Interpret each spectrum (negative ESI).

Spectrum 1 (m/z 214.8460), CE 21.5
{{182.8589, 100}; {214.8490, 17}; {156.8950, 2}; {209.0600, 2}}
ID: Likely inorganic or metal-containing ion. A better scan would help confirm this. (p = 0.78) The spectrum may be mixed. RT 33.6 min.

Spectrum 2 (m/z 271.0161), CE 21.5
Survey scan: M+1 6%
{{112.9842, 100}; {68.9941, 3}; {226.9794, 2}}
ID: Likely inorganic or metal-containing ion. (p = 0.80). RT 33.6 min.

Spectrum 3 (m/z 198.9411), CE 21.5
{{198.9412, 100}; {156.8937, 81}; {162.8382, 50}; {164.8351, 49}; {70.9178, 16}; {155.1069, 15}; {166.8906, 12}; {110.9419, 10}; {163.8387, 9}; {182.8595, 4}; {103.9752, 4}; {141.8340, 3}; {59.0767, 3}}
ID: Likely inorganic or metal-containing ion. (p = 0.80) The spectrum may be mixed. RT 33.6 min.

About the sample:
Species: Solanum lycopersicum
Acquired on: Thermo Q Exactive Plus Orbitrap
Preparation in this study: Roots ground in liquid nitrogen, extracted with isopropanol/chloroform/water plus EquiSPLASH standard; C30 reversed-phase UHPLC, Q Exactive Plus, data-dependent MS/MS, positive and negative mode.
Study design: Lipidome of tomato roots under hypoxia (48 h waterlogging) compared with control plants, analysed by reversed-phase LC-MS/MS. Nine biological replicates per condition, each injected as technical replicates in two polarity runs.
Run details: strain: Moneymaker; method: C30 reversed phase, negative mode; treatment: hypoxia (48 h waterlogging); material: roots; extract: isopropanol/chloroform/methanol lipid extraction
Project: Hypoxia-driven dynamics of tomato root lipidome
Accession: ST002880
